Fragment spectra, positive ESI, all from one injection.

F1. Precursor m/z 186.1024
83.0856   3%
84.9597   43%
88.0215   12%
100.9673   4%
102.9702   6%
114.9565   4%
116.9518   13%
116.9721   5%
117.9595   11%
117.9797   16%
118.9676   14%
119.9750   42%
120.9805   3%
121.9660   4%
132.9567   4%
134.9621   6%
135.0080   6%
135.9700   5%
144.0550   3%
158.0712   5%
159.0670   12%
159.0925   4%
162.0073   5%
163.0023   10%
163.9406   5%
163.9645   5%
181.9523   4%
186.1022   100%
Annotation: Reads as inorganic or metal-containing ion. A better scan would help confirm this. Retention 7.8 min.

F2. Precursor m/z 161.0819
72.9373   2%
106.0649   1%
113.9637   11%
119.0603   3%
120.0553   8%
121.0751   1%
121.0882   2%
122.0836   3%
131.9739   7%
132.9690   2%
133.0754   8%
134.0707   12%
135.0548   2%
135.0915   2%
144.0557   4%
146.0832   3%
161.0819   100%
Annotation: Ion formula C8H9N4+; adduct and structure open. Retention 7.9 min.

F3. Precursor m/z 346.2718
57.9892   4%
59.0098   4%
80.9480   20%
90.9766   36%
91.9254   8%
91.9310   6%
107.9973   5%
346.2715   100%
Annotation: Ion formula C20H37NNaO2+; adduct and structure open. Another ion of the same compound would help confirm this. Retention 7.9 min.

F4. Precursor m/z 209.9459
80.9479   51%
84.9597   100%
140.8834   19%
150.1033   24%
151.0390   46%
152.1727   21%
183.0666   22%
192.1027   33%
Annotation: Reads as inorganic or metal-containing ion. A better scan would help confirm this. Retention 8.0 min.

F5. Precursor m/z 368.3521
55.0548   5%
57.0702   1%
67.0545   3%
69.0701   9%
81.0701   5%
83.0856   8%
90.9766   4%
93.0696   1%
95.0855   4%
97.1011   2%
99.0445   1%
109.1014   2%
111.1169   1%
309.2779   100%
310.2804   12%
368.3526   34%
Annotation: Tentatively the lipid FA 18:1 ester of choline (C23H46NO2, [M]+). Retention 8.0 min.
Assigned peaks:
55.0548: C4H7+
69.0701: C5H9+
81.0701: C6H9+
83.0856: C6H11+
95.0855: C7H11+
309.2779: C20H37O2+ loss of C3H9N
368.3526: C23H46NO2+ (precursor)

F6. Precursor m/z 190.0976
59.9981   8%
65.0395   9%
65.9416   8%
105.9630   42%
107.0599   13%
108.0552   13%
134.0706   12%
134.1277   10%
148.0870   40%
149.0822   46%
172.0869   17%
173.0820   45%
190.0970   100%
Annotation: Tentative composition C10H12N3O+. Retention 8.0 min.

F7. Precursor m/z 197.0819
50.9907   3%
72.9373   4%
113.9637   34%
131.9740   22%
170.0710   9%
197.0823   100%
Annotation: Reads as inorganic or metal-containing ion. Retention 8.1 min.

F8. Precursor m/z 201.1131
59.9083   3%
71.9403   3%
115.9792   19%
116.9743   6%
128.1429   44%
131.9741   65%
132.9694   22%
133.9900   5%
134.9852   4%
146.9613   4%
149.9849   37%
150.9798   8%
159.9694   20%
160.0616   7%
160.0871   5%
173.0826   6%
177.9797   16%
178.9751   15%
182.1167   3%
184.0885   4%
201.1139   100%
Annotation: Tentative composition C11H13N4+. Another ion of the same compound would help confirm this. Retention 8.1 min.

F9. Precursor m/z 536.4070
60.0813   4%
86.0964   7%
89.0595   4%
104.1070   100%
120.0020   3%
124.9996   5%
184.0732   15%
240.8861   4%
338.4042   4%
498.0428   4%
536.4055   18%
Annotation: Likely the lipid LPC O-20:1 (C28H58NO6P, [M+H]+). Retention 8.1 min.
Assigned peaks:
60.0813: C3H10N+
86.0964: C5H12N+
104.1070: C5H14NO+
124.9996: C2H6O4P+
184.0732: C5H15NO4P+
536.4055: C28H59NO6P+ (precursor)

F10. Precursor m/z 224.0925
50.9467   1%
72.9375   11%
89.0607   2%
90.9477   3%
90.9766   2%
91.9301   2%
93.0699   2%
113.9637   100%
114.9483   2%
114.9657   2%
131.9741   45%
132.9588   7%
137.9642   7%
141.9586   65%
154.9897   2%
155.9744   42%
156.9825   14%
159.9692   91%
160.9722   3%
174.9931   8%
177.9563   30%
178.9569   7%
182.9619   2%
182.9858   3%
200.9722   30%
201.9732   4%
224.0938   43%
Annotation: Reads as inorganic or metal-containing ion. Retention 8.1 min.

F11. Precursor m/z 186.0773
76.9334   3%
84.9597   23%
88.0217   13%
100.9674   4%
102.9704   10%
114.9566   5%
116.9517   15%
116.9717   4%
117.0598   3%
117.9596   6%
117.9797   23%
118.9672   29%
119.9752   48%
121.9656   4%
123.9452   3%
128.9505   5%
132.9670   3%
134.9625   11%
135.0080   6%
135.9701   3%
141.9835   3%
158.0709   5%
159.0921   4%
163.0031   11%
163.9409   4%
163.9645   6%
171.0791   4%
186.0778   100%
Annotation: Reads as inorganic or metal-containing ion. A better scan would help confirm this. Retention 8.2 min.

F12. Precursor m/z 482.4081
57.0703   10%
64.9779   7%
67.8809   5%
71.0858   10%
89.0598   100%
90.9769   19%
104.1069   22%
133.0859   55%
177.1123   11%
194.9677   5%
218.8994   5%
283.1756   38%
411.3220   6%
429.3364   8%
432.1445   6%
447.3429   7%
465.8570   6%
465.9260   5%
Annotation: Fragments with one fitting formula: 133.0859 C6H13O3+, 104.1069 C5H14NO+, 89.0598 C4H9O2+, 71.0858 C5H11+, 57.0703 C4H9+. Commonly read as 133.0859 (polyethylene glycol unit), 104.1069 (choline), 89.0598 (polyethylene glycol unit), though other structures fit. Retention 8.2 min.

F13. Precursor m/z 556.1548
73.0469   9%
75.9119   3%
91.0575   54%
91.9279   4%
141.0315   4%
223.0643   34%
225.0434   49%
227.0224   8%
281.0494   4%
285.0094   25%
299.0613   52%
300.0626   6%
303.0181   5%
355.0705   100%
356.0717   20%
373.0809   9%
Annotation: Reads as siloxane background ion. Retention 8.2 min.

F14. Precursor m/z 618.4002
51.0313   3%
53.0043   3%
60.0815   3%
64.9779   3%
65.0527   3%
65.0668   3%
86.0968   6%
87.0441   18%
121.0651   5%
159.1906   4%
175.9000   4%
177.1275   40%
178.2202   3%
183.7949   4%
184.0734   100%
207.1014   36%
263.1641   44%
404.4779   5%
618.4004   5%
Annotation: Tentative formulas, best first: C35H56NO8+, score 0.63. Under C35H56NO8+: assigned ions: 263.1641 C16H23O3+, 207.1014 C12H15O3+, 177.1275 C12H17O+, 121.0651 C8H9O+, 87.0441 C4H7O2+, 86.0968 C5H12N+. Retention 8.2 min.

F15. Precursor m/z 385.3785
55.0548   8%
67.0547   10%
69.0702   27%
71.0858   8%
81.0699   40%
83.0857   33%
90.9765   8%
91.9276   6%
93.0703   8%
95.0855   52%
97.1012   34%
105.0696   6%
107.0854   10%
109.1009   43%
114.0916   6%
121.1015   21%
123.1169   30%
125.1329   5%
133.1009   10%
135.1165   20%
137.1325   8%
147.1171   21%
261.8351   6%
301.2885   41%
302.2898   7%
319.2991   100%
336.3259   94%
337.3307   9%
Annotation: Fragments with one fitting formula: 147.1171 C11H15+, 137.1325 C10H17+, 135.1165 C10H15+, 133.1009 C10H13+, 125.1329 C9H17+, 123.1169 C9H15+, 121.1015 C9H13+, 114.0916 C6H12NO+, 109.1009 C8H13+, 107.0854 C8H11+, 105.0696 C8H9+, 97.1012 C7H13+, 95.0855 C7H11+, 93.0703 C7H9+, 83.0857 C6H11+, 81.0699 C6H9+, 71.0858 C5H11+, 69.0702 C5H9+, 67.0547 C5H7+, 55.0548 C4H7+. Tentative formulas, best first: C23H49N2O2+, score 0.44. Retention 8.2 min.

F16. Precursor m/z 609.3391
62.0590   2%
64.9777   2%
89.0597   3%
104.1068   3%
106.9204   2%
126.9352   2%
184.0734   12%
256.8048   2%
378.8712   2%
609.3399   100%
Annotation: Fragments with one fitting formula: 104.1068 C5H14NO+, 89.0597 C4H9O2+. Commonly read as 104.1068 (choline), 89.0597 (polyethylene glycol unit), though other structures fit. Retention 8.2 min.

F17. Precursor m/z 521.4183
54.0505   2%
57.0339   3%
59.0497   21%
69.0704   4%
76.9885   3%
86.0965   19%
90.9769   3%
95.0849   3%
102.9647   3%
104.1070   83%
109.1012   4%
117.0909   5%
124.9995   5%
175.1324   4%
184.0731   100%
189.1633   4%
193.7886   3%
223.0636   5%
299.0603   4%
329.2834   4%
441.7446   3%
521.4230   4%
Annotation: Fragments with one fitting formula: 117.0909 C6H13O2+, 104.1070 C5H14NO+, 86.0965 C5H12N+, 59.0497 C3H7O+. Commonly read as 104.1070 (choline), though other structures fit. Retention 8.2 min.

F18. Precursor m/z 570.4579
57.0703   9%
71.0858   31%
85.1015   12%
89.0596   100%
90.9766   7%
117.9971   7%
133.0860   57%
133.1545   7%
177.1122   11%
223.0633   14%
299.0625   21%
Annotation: Tentatively CCCCCCCCCCCCCOCCOCCOCCOCCOCCOCCOCCOCCO or a related isomer (C29H60O9, [M+NH4]+). Class: Organooxygen compounds. Retention 8.3 min.
Candidates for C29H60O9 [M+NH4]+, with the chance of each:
CCCCCCCCCCCCCOCCOCCOCCOCCOCCOCCOCCOCCO 0.53
CC(C)CCCCCCCCCCOCCOCCOCCOCCOCCOCCOCCOCCO 0.05
CCCCCCCCCCCC(C)OCCOCCOCCOCCOCCOCCOCCOCCO 0.04
none of these 0.38
Assigned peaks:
57.0703: C4H9+
71.0858: C5H11+
85.1015: C6H13+
89.0596: C4H9O2+
133.0860: C6H13O3+
177.1122: C8H17O4+

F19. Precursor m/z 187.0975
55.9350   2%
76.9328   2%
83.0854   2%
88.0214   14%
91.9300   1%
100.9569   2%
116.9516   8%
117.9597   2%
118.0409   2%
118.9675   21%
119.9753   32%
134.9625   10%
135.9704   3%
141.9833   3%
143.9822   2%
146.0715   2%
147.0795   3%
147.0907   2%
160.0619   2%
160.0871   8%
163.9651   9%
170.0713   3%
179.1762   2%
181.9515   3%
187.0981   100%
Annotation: Reads as inorganic or metal-containing ion. Retention 8.3 min.

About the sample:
Source: Homo sapiens
Mass spectrometer: Q Exactive
This injection: method: Kinetex 2.6 um C18; extract: 80% ethanol; dose: dilution factor 1; material: serum (NIST SRM 1950)
Title: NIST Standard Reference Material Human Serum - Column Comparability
